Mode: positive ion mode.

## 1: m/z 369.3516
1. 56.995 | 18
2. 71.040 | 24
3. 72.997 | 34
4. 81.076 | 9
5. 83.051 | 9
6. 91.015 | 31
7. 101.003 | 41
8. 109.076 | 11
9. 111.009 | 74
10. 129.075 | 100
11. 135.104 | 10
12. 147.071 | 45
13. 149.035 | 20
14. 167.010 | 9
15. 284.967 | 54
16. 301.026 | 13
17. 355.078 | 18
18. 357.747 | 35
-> Not annotated. tR 43.1 min.

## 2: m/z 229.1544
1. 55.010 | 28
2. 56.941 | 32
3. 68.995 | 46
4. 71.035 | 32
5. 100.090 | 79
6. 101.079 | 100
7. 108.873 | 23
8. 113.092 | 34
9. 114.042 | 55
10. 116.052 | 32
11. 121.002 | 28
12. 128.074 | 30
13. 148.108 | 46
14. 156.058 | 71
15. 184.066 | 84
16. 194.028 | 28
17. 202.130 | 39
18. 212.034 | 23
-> Ion formula probably C11H21N2O3+. A better scan would help confirm this. Much of the strong signal is not assigned to this ion. tR 43.1 min.

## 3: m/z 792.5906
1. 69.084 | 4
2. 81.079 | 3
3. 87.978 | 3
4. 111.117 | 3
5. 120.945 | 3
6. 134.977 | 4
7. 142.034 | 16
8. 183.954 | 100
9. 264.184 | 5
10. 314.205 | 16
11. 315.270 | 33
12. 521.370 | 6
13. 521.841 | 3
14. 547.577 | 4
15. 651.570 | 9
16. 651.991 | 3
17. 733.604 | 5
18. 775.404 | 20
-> Ion formula probably C46H83NO7P+. tR 43.0 min.

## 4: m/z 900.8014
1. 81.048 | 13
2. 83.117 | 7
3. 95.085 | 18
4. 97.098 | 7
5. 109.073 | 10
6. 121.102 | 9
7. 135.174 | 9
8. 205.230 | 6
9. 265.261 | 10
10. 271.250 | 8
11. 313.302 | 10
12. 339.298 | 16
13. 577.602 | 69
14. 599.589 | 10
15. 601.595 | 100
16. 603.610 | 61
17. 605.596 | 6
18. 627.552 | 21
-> Composition C57H106NO6+; not identified further. tR 43.0 min.

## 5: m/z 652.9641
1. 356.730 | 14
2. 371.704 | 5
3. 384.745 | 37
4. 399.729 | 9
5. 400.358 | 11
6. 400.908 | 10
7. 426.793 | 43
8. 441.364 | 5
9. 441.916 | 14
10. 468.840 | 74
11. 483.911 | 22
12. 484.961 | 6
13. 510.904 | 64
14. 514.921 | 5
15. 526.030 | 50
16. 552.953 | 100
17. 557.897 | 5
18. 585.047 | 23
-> Reads as inorganic or metal-containing ion. Confidence 0.65. tR 43.0 min.

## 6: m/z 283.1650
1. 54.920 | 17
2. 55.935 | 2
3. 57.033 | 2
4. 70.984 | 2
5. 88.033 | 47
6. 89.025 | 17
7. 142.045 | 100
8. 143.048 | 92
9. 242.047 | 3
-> Ion formula probably C14H23N2O4+. A better scan would help confirm this. Much of the strong signal is not assigned to this ion. tR 43.1 min.

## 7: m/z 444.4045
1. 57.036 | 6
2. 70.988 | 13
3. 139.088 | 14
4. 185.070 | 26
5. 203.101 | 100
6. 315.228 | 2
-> Ion formula probably C26H54NO4+. A better scan would help confirm this. Much of the strong signal is not assigned to this ion. tR 43.1 min.

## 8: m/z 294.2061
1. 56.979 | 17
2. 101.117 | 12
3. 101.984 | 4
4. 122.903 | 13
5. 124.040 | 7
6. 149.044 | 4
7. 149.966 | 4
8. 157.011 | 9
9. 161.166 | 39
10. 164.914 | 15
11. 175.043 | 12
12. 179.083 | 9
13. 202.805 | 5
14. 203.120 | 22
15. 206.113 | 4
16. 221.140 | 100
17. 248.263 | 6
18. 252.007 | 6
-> Composition C17H28NO3+; not identified further. Much of the strong signal is not assigned to this ion. tR 43.1 min.

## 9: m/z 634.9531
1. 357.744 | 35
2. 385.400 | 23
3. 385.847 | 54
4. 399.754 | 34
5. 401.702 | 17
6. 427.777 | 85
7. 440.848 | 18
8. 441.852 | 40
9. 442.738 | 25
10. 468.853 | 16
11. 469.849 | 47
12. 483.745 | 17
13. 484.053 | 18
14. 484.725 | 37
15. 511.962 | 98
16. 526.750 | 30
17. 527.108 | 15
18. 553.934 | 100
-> Reads as inorganic or metal-containing ion. Confidence 0.65. tR 43.1 min.

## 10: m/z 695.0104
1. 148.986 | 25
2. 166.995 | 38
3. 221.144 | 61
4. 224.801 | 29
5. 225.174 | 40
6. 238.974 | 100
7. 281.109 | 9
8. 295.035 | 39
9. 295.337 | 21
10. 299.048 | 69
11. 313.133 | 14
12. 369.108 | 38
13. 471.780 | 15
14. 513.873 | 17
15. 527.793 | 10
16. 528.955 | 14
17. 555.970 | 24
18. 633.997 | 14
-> Reads as inorganic or metal-containing ion. A better scan would help confirm this. Confidence 0.78. tR 43.1 min.

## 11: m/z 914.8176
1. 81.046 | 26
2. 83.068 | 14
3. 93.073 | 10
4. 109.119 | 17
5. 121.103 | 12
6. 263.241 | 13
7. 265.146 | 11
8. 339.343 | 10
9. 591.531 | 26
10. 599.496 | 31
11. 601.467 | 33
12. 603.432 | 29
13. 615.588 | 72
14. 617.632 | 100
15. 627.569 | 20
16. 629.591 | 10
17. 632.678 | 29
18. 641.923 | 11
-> Composition C58H108NO6+; not identified further. tR 43.1 min.

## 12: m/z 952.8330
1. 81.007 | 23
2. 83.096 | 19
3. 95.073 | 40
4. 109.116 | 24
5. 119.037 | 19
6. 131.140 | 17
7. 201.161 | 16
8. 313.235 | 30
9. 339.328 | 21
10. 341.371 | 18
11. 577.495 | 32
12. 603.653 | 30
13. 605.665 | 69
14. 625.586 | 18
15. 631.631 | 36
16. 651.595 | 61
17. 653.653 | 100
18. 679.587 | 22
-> Ion formula probably C61H110NO6+. tR 43.1 min.

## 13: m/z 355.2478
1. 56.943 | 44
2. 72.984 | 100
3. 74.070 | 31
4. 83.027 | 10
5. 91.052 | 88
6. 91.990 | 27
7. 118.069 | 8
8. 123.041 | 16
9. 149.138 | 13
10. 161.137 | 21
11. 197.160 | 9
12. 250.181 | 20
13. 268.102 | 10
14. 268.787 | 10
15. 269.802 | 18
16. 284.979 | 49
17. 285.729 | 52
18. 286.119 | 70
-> Reads as siloxane background ion. A better scan would help confirm this. Confidence 0.93. tR 43.1 min.

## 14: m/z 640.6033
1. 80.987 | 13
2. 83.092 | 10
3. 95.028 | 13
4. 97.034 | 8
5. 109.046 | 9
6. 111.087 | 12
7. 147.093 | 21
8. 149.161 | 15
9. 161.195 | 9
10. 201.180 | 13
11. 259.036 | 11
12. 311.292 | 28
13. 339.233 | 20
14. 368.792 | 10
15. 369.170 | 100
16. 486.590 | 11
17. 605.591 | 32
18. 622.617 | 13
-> Ion formula probably C43H78NO2+. A better scan would help confirm this. Much of the strong signal is not assigned to this ion. tR 43.1 min.

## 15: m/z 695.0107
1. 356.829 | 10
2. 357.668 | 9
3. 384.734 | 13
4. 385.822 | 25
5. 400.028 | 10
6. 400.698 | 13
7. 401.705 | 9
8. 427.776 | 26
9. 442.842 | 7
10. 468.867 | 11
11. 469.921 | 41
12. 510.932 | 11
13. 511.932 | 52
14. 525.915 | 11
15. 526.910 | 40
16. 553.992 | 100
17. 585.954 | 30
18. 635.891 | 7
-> Reads as inorganic or metal-containing ion. Confidence 0.65. tR 43.0 min.

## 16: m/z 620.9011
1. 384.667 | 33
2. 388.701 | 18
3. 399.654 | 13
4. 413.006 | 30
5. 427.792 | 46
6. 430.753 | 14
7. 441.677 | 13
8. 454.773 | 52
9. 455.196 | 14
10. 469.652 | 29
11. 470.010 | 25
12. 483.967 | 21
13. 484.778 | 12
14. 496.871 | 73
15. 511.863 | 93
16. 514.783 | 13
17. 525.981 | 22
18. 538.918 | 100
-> Reads as inorganic or metal-containing ion. Confidence 0.65. tR 43.1 min.

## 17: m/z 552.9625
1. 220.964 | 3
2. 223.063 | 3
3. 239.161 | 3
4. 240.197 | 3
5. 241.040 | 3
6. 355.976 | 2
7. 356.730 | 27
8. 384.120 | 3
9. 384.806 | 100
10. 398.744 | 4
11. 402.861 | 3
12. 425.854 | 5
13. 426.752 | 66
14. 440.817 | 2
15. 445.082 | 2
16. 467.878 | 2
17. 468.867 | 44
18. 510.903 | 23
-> Reads as inorganic or metal-containing ion. Confidence 0.65. tR 43.1 min.

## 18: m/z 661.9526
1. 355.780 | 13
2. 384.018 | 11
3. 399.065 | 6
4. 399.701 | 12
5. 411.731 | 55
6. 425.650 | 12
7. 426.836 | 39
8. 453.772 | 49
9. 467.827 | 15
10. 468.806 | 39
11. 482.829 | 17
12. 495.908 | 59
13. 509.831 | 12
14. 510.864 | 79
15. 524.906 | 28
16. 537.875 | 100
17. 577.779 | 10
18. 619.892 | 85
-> Reads as inorganic or metal-containing ion. Confidence 0.65. tR 43.1 min.

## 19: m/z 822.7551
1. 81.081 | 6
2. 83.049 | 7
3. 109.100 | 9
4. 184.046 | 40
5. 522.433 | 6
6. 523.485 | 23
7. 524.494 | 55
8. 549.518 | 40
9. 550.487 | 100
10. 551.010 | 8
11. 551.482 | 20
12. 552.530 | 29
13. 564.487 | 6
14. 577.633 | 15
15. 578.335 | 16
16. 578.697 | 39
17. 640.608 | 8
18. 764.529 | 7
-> Ion formula probably C51H100NO6+. tR 43.1 min.

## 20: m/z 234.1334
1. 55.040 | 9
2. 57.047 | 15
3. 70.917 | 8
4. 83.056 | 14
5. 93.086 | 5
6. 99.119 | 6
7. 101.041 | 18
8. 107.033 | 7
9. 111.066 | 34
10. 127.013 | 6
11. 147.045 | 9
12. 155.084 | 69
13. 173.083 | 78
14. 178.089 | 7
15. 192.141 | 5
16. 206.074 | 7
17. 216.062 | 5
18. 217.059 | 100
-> Ion formula probably C10H20NO5+. Much of the strong signal is not assigned to this ion. tR 43.0 min.

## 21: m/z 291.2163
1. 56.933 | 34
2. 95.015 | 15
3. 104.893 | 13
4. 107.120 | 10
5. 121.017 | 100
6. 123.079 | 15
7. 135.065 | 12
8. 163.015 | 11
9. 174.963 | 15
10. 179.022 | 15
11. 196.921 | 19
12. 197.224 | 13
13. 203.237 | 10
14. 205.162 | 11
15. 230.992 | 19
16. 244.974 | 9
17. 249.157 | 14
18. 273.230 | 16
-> Unassigned. tR 43.1 min.

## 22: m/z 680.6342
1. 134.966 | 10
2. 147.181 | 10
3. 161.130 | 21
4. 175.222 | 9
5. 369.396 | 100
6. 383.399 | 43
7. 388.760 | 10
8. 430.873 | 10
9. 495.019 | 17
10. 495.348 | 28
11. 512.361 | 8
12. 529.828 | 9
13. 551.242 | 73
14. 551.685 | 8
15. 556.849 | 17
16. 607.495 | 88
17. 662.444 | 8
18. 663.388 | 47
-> Ion formula probably C46H82NO2+. Much of the strong signal is not assigned to this ion. tR 43.1 min.

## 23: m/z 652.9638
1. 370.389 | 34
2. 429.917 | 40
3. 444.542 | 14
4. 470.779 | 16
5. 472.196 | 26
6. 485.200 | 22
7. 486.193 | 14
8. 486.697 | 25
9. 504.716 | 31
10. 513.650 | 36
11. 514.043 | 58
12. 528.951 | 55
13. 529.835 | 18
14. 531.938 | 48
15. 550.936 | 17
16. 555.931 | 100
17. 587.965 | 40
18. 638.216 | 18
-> Reads as inorganic or metal-containing ion. Confidence 0.65. tR 43.1 min.

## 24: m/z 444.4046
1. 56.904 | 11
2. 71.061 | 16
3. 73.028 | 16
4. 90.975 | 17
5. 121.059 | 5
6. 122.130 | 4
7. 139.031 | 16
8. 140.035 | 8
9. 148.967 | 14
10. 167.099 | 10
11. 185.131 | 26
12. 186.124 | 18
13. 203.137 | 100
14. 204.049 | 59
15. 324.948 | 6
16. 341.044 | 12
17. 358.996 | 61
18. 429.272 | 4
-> Ion formula probably C26H54NO4+. Much of the strong signal is not assigned to this ion. tR 43.1 min.

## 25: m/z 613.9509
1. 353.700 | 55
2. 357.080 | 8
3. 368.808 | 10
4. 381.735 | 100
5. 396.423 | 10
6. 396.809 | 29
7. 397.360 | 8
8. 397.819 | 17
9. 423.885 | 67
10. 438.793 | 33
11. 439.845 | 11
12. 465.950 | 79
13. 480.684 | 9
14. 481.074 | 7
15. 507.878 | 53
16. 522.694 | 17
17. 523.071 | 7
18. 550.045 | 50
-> Reads as inorganic or metal-containing ion. Confidence 0.65. tR 43.1 min.

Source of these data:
Organism: Homo sapiens
MS platform: Orbitrap Eclipse
Method: MS/MS in quadrupole linear ion trap
Material: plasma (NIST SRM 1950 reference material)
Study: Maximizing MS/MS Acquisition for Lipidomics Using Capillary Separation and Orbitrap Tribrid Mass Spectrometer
